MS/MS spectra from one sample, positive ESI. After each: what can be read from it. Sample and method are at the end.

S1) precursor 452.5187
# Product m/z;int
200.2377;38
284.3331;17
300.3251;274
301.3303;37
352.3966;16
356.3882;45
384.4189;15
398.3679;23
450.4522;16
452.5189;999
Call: Ion formula probably C31H66N+. This scan alone may not settle the call. Retention time: 602 s.

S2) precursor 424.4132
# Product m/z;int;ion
267.2681;290;C18H35O+ (C9H19NO lost)
282.3179;134;C19H40N+ (C8H14O2 lost)
323.3354;119;
336.3610;133;
338.3784;999;C23H48N+ (C4H6O2 lost)
339.3824;158;
352.3958;187;C24H50N+ (C3H4O2 lost)
364.3958;176;C25H50N+ (C2H4O2 lost)
422.4536;122;
424.4150;525;C27H54NO2+ precursor
Call: Ion formula probably C27H54NO2+. Retention time: 602 s.

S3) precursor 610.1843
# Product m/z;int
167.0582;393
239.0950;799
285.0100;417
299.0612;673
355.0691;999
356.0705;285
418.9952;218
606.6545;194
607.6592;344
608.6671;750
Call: Likely siloxane background ion. This scan alone may not settle the call. Retention time: 603 s.

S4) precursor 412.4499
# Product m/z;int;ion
282.3176;824;C19H40N+ (C8H18O lost)
283.3219;251;
284.3311;415;C19H42N+ (C8H16O lost)
300.3293;999;C19H42NO+ (C8H16 lost)
301.3315;207;
312.3622;164;C21H46N+ (C6H12O lost)
328.3546;124;
394.4402;136;C27H56N+ (H2O lost)
410.4666;301;
412.4534;184;C27H58NO+ precursor
Call: Ion formula probably C27H58NO+. Retention time: 603 s.

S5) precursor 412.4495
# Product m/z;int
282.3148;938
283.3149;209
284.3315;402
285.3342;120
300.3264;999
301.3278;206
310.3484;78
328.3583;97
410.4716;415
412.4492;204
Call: Ion formula probably C27H58NO+. Retention time: 607 s.

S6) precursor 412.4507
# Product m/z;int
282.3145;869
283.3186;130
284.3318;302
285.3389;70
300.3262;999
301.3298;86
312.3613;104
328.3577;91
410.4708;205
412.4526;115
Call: Ion formula probably C27H58NO+. This scan alone may not settle the call. Retention time: 609 s.

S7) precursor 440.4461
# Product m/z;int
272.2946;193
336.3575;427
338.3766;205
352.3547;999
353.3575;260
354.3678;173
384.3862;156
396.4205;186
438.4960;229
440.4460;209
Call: Ion formula probably C28H58NO2+. This scan alone may not settle the call. Retention time: 609 s.

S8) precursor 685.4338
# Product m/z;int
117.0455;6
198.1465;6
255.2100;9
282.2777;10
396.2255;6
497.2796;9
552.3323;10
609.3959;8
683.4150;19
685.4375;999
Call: Ion formula probably C42H63NaO4P+. Another ion of the same compound would help confirm this. Retention time: 610 s.

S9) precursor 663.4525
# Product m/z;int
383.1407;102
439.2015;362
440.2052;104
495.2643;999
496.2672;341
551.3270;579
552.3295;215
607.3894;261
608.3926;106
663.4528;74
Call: Ion formula probably C42H64O4P+. Another ion of the same compound would help confirm this. Retention time: 612 s.

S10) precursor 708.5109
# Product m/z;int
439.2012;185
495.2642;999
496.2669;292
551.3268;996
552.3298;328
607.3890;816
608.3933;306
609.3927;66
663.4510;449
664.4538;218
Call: Tentative formulas, best first: C37H75NO9P+ (83% of fragment height). Retention time: 613 s.

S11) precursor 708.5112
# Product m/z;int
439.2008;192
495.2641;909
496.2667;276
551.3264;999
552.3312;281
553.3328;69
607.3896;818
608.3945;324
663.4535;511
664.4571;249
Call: Tentative formulas, best first: C37H75NO9P+ (88% of fragment height). Retention time: 614 s.

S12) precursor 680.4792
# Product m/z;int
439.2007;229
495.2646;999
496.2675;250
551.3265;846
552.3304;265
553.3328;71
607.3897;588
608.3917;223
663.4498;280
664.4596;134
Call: Ion formula probably C42H67NO4P+. Retention time: 616 s.

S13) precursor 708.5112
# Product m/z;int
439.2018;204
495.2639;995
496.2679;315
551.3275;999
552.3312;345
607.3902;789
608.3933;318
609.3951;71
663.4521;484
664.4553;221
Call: Tentative formulas, best first: C37H75NO9P+ (89% of fragment height). Retention time: 618 s.

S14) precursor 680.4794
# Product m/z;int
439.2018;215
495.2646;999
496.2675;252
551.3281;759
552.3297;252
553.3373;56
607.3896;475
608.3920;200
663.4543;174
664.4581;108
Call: Ion formula probably C42H67NO4P+. Retention time: 618 s.

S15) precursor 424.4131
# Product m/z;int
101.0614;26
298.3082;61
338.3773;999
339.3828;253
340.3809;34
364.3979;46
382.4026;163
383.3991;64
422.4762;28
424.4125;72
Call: Ion formula probably C27H54NO2+. This scan alone may not settle the call. Retention time: 620 s.

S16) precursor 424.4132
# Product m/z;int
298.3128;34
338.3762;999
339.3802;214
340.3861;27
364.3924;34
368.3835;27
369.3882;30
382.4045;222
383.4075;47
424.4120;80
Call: Ion formula probably C27H54NO2+. This scan alone may not settle the call. Retention time: 621 s.

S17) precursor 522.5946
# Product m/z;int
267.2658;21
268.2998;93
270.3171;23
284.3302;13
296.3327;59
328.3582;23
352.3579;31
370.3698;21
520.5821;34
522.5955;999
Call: Ion formula probably C36H76N+. Retention time: 621 s.

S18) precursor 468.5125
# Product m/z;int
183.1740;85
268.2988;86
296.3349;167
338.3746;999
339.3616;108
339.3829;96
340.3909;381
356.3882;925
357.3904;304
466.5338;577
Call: Ion formula probably C31H66NO+. Retention time: 623 s.

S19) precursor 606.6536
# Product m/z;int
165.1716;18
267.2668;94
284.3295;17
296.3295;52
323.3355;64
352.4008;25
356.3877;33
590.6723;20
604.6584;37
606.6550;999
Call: Unassigned. Retention time: 624 s.

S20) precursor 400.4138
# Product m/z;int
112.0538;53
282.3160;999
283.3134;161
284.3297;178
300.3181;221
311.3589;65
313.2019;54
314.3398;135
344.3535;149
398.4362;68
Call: Neutral losses: C4H8 to 344.3535. Tentative formulas, best first: C25H54NO2+ (31% of fragment height). Retention time: 626 s.

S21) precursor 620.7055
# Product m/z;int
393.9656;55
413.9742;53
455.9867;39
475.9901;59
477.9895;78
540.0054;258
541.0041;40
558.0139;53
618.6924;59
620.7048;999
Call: Likely inorganic or metal-containing ion. Retention time: 628 s.

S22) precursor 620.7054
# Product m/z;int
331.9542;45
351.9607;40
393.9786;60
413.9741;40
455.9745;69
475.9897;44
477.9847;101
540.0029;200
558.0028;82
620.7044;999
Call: Likely inorganic or metal-containing ion. This scan alone may not settle the call. Retention time: 629 s.

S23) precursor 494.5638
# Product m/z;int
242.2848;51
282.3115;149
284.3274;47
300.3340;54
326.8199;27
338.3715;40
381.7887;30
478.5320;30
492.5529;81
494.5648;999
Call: Ion formula probably C34H72N+. Retention time: 632 s.

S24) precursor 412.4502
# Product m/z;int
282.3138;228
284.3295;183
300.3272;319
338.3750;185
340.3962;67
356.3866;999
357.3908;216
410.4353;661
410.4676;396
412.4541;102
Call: Ion formula probably C27H58NO+. This scan alone may not settle the call. Retention time: 641 s.

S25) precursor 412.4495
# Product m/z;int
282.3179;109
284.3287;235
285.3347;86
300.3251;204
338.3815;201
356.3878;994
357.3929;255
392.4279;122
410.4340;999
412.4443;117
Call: Ion formula probably C27H58NO+. This scan alone may not settle the call. Retention time: 643 s.

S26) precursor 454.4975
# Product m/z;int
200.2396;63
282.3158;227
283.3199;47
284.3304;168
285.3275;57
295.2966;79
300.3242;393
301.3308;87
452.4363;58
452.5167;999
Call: Ion formula probably C30H64NO+. This scan alone may not settle the call. Retention time: 643 s.

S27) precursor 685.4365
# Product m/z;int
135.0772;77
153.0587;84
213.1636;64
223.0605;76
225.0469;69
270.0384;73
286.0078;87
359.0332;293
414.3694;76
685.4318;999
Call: Likely siloxane background ion. This scan alone may not settle the call. Retention time: 645 s.

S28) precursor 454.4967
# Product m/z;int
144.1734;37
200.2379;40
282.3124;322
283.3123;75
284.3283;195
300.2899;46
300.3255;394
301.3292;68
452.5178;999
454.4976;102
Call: Ion formula probably C30H64NO+. This scan alone may not settle the call. Some main peaks are unassigned, so the spectrum may be mixed. Retention time: 646 s.

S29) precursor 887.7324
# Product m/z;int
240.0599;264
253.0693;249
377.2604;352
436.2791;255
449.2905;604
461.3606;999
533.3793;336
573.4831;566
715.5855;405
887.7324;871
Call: No annotation. Retention time: 647 s.

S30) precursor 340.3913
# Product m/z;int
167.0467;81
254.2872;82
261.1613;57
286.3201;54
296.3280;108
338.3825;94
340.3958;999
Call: Ion formula probably C23H50N+. This scan alone may not settle the call. Retention time: 648 s.

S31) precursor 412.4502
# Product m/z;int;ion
254.2854;49;C17H36N+ (C10H22O lost)
284.3303;84;
300.3263;80;C19H42NO+ (C8H16 lost)
324.3644;25;
338.3768;129;
339.3866;45;
356.3880;999;C23H50NO+ (C4H8 lost)
357.3912;196;
358.3909;46;
410.4642;66;
Call: Ion formula probably C27H58NO+. This scan alone may not settle the call. Retention time: 650 s.

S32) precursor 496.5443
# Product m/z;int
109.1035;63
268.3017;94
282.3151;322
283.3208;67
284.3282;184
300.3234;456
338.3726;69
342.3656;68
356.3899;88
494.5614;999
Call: Composition C33H70NO+; not identified further. This scan alone may not settle the call. Retention time: 653 s.

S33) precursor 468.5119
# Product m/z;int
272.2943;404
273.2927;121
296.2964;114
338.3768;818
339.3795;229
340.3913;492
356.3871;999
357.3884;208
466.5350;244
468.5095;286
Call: Ion formula probably C31H66NO+. Retention time: 653 s.

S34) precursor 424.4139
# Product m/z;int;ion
254.2829;351;
255.2942;123;
256.2991;122;
272.2939;116;
300.3259;999;C19H42NO+ (C8H12O lost)
301.3300;137;
336.3564;100;
338.3797;667;C23H48N+ (C4H6O2 lost)
368.3897;88;C24H50NO+ (C3H4O lost)
382.4019;222;
Call: Ion formula probably C27H54NO2+. This scan alone may not settle the call. Retention time: 654 s.

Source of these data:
Organism: Trachymyrmex septentrionalis
Mass spectrometer: impact
Extract: dichloromethane-methanol 2:1
Treatment: Trichoderma sp. JKS1879
Material: ant
Title: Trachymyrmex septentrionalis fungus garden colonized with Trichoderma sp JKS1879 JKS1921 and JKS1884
Keywords: Fungus garden, Trichoderma
